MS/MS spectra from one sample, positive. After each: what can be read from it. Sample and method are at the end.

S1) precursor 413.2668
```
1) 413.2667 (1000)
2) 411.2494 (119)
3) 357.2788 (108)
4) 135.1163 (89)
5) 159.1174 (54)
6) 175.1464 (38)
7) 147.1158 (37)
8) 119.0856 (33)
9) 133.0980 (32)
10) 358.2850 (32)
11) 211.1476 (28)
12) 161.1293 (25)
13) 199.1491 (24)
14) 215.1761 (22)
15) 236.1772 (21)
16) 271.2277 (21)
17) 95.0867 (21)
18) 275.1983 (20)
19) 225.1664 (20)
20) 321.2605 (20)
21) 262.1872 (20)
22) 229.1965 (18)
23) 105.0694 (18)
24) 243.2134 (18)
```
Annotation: Composition C24H38NaO4+; not identified further. Likely class: Steroids and steroid derivatives. RT 329 s.
Annotated peaks: 105.0694: C8H9+ | 119.0856: C9H11+ | 135.1163: C10H15+ | 147.1158: C11H15+ | 159.1174: C12H15+ | 211.1476: C16H19+ | 236.1772: C15H24O2+• | 275.1983: C16H28NaO2+ | 413.2667: C24H38NaO4+ (precursor)

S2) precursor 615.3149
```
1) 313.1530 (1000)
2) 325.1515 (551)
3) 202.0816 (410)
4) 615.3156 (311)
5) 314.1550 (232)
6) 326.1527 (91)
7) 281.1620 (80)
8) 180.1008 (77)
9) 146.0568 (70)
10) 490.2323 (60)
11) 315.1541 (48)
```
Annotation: Likely Urobilinogen, CCC1=C(C)C(Cc2[nH]c(Cc3[nH]c(CC4NC(=O)C(C)=C4CC)c(C)c3CCC(=O)O)c(CCC(=O)O)c2C)NC1=O (C33H44N4O6, [M+Na]+). Likely class: Tetrapyrroles and derivatives. RT 317 s.
Annotated peaks: 202.0816: C7H12N3O4+ | 281.1620: C16H22N2NaO+ | 313.1530: C16H22N2NaO3+ | 315.1541: C14H23N2O6+ | 615.3156: C33H44N4NaO6+ (precursor)
Structure candidates for C33H44N4O6 [M+Na]+, most likely first: Urobilinogen, CCC1=C(C)C(Cc2[nH]c(Cc3[nH]c(CC4NC(=O)C(C)=C4CC)c(C)c3CCC(=O)O)c(CCC(=O)O)c2C)NC1=O (0.72) | CCC1=C(C)C(Cc2[nH]c(Cc3[nH]c(CC4NC(=O)C(CC)=C4C)c(C)c3CCC(=O)O)c(CCC(=O)O)c2C)NC1=O (0.08) | other (0.20)

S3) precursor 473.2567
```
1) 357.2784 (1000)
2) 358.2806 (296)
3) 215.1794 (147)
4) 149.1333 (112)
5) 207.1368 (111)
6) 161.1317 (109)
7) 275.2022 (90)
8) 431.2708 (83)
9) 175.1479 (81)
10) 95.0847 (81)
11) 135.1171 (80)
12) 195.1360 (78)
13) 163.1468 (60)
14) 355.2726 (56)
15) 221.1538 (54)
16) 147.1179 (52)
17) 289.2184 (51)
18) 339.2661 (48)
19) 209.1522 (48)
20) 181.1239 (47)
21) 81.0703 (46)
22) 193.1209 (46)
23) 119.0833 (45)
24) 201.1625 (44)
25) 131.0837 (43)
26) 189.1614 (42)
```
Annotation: Ion formula probably C24H41O7S+. This ion alone may not settle the call. Some main peaks are unassigned, so the spectrum may be mixed. RT 313 s.

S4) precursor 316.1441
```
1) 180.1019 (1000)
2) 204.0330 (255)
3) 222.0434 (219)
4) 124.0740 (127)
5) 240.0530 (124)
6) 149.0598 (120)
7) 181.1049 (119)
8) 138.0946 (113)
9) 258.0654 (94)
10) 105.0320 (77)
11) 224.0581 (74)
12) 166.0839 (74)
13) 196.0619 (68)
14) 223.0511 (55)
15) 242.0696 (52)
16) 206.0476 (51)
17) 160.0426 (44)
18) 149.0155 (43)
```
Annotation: Reads as calcium adduct ion (CaC13H26NO5+). RT 317 s.

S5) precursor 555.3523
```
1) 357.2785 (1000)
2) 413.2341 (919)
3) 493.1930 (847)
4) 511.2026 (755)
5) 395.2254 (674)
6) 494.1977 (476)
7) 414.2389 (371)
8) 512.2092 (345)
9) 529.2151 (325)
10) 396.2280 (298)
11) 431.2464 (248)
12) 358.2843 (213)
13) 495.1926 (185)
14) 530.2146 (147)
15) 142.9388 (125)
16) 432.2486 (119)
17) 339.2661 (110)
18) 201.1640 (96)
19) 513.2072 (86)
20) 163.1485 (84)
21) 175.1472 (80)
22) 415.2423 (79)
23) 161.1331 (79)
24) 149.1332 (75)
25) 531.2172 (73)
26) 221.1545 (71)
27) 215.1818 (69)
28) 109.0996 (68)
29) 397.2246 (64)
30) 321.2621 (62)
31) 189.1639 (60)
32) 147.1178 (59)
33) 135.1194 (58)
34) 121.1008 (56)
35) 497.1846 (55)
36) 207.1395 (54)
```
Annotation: [M+H]+ of C30H50O9; a weak lead is CC(CCC(=O)O)C1CCC2C3CCC4CC(OC5OC(CO)C(O)C(O)C5O)CCC4(C)C3CC(O)C12C or something close to it. Some main peaks are unassigned, so the spectrum may be mixed. RT 311 s.

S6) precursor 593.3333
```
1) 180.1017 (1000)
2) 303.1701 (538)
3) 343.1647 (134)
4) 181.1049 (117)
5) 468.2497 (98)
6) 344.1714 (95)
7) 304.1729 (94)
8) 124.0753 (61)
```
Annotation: [M+H]+ of C33H44N4O6; best candidate, uncertain: Urobilinogen, CCC1=C(C)C(Cc2[nH]c(Cc3[nH]c(CC4NC(=O)C(C)=C4CC)c(C)c3CCC(=O)O)c(CCC(=O)O)c2C)NC1=O. Likely class: Tetrapyrroles and derivatives. RT 317 s.
Annotated peaks: 124.0753: C7H10NO+ | 180.1017: C10H14NO2+ | 303.1701: C17H23N2O3+ | 343.1647: C19H23N2O4+ | 468.2497: C26H34N3O5+
Structure candidates for C33H44N4O6 [M+H]+, most likely first: Urobilinogen, CCC1=C(C)C(Cc2[nH]c(Cc3[nH]c(CC4NC(=O)C(C)=C4CC)c(C)c3CCC(=O)O)c(CCC(=O)O)c2C)NC1=O (0.65) | CCC1=C(C)C(Cc2[nH]c(Cc3[nH]c(CC4NC(=O)C(CC)=C4C)c(C)c3CCC(=O)O)c(CCC(=O)O)c2C)NC1=O (0.06) | other (0.29)

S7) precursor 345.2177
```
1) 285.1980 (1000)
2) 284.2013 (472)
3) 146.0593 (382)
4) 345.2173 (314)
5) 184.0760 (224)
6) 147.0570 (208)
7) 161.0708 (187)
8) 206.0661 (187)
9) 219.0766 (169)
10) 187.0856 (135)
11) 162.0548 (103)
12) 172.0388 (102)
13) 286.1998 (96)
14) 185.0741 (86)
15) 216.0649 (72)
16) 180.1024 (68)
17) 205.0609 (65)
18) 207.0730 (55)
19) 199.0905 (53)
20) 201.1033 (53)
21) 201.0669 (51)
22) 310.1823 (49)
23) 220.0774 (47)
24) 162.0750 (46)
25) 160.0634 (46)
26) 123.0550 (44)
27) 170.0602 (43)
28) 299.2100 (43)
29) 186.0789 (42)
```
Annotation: Ion C20H29N2O3+, likely [M+H]+ of C20H28N2O3; structure open. RT 320 s.
Annotated peaks: 123.0550: C6H7N2O+ | 146.0593: C9H8NO+ | 161.0708: C9H9N2O+ | 162.0548: C9H8NO2+ | 170.0602: C11H8NO+ | 172.0388: C10H6NO2+ | 180.1024: C10H14NO2+ | 184.0760: C12H10NO+ | 187.0856: C11H11N2O+ | 205.0609: C10H9N2O3+ | 216.0649: C12H10NO3+ | 219.0766: C11H11N2O3+ | 284.2013: C19H26NO+ | 345.2173: C20H29N2O3+ (precursor)

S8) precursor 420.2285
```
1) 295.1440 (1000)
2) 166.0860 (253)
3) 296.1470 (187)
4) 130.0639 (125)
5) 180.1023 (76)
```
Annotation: Ion formula probably C25H30N3O3+. RT 303 s.
Annotated peaks: 166.0860: C9H12NO2+ | 180.1023: C10H14NO2+ | 295.1440: C18H19N2O2+

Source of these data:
Organism or sample type: Acinonyx jubatus
Mass spectrometer: maXis
Treatment: beef-only diet
Extract: 50% methanol
Material: feces
Method: C18 UHPLC, maXis Q-TOF, positive mode
Title: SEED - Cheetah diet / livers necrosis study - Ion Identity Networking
